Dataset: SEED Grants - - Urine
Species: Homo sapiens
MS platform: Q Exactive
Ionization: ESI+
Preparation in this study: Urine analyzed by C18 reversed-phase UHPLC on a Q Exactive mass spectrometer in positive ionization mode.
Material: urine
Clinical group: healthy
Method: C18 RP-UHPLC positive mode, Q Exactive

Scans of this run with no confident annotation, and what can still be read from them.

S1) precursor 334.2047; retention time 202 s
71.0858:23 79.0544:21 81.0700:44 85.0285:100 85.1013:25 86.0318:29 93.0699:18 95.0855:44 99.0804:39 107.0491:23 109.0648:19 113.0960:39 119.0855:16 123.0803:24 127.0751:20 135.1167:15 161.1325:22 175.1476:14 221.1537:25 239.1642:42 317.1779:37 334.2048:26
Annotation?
Precursor loses NH3 to 317.1779. Ranked ion formulas (unconfirmed): C16H32NO4S+ 0.89. Assuming C16H32NO4S+: fragment formulas: 317.1779 C16H29O4S+, 239.1642 C14H23O3+, 221.1537 C14H21O2+, 175.1476 C13H19+, 161.1325 C12H17+, 135.1167 C10H15+, 127.0751 C7H11O2+, 123.0803 C8H11O+, 119.0855 C9H11+, 113.0960 C7H13O+, 109.0648 C7H9O+, 107.0491 C7H7O+, 99.0804 C6H11O+, 95.0855 C7H11+, 93.0699 C7H9+, 85.1013 C6H13+, 85.0285 C4H5O2+, 81.0700 C6H9+, 79.0544 C6H7+, 71.0858 C5H11+.

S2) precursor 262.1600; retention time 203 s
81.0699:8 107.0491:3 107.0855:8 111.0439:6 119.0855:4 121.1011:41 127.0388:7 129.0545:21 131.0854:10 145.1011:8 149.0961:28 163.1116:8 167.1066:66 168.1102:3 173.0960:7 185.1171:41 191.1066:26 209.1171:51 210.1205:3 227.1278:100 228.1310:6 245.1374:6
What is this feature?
By mass alone: 131.0854 C10H11+, 81.0699 C6H9+.

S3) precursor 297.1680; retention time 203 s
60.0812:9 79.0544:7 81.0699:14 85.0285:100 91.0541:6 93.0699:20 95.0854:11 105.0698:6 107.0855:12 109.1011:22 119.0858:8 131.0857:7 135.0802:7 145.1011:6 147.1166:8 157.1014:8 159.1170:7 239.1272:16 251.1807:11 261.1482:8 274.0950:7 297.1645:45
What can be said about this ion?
Ion formula probably C14H26NaO5+. Another ion of the same compound would help confirm this.
Peak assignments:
  79.0544 C6H7+
  81.0699 C6H9+
  85.0285 C4H5O2+
  91.0541 C7H7+
  93.0699 C7H9+
  95.0854 C7H11+
  105.0698 C8H9+
  107.0855 C8H11+
  109.1011 C8H13+
  119.0858 C9H11+
  131.0857 C10H11+
  135.0802 C9H11O+
  145.1011 C11H13+
  147.1166 C11H15+
  157.1014 C12H13+
  159.1170 C12H15+
  297.1645 precursor

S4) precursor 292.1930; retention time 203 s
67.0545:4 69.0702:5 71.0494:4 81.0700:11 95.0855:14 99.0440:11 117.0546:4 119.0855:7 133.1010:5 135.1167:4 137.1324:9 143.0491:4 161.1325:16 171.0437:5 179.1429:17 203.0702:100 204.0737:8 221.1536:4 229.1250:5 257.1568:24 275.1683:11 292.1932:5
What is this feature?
Ion formula probably C14H30NO3S+. A better scan would help confirm this.
Peak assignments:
  67.0545 C5H7+
  69.0702 C5H9+
  71.0494 C4H7O+
  81.0700 C6H9+
  95.0855 C7H11+
  99.0440 C5H7O2+
  117.0546 C5H9O3+
  119.0855 C9H11+
  133.1010 C10H13+
  137.1324 C10H17+
  161.1325 C12H17+
  179.1429 C12H19O+
  229.1250 C12H21O2S+
  257.1568 C14H25O2S+
  275.1683 C14H27O3S+
  292.1932 precursor

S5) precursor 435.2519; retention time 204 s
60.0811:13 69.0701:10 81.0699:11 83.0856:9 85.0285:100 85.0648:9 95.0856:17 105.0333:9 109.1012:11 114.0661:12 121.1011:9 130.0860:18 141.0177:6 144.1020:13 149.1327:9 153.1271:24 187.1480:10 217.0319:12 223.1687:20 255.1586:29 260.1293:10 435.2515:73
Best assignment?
By mass alone: 149.1327 C11H17+, 144.1020 C7H14NO2+, 121.1011 C9H13+, 114.0661 C4H8N3O+, 109.1012 C8H13+, 95.0856 C7H11+, 85.0648 C5H9O+, 85.0285 C4H5O2+, 83.0856 C6H11+, 81.0699 C6H9+, 69.0701 C5H9+, 60.0811 C3H10N+. Commonly read as 85.0285 (the acylcarnitine marker), though other structures fit. Ranked ion formulas (unconfirmed): C20H39N2O6S+ 0.21.

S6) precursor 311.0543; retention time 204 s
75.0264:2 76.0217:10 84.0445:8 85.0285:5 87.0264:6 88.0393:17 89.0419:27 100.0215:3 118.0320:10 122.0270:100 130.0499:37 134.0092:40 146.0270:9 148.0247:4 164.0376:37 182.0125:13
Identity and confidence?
[M+H]+ of C10H18N2O3S3; best candidate, uncertain: CSCCCNC(=S)SCC(NC(C)=O)C(=O)O. Likely class: Carboxylic acids and derivatives.
Peak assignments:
  76.0217 C2H6NS+
  84.0445 C4H6NO+
  85.0285 C4H5O2+
  87.0264 C4H7S+
  88.0393 C3H6NO2+
  89.0419 C4H9S+
  118.0320 C4H8NOS+
  122.0270 C3H8NO2S+
  130.0499 C5H8NO3+
  134.0092 C4H8NS2+
  146.0270 C5H8NO2S+
  148.0247 C5H10NS2+
  164.0376 C5H10NO3S+
  182.0125 C5H12NS3+
Possible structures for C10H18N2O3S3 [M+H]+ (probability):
  64% CSCCCNC(=S)SCC(NC(C)=O)C(=O)O
  36% none of these

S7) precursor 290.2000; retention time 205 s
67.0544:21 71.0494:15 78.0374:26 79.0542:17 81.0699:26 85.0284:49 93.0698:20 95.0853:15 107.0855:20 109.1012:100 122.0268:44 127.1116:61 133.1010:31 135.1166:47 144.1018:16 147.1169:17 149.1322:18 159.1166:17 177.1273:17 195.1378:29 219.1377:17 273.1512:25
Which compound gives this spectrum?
By mass alone: 127.1116 C8H15O+, 109.1012 C8H13+, 95.0853 C7H11+, 85.0284 C4H5O2+, 81.0699 C6H9+, 79.0542 C6H7+, 71.0494 C4H7O+, 67.0544 C5H7+.

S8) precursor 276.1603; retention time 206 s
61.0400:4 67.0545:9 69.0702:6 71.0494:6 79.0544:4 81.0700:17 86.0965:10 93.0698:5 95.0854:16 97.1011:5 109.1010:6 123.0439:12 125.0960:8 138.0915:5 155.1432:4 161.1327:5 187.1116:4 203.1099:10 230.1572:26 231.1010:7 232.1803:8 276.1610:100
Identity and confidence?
By mass alone: 161.1327 C12H17+, 155.1432 C10H19O+, 138.0915 C8H12NO+, 125.0960 C8H13O+, 123.0439 C7H7O2+, 109.1010 C8H13+, 97.1011 C7H13+, 95.0854 C7H11+, 93.0698 C7H9+, 86.0965 C5H12N+, 81.0700 C6H9+, 79.0544 C6H7+, 71.0494 C4H7O+, 69.0702 C5H9+, 67.0545 C5H7+. Commonly read as 86.0965 (leucine or isoleucine immonium), though other structures fit.
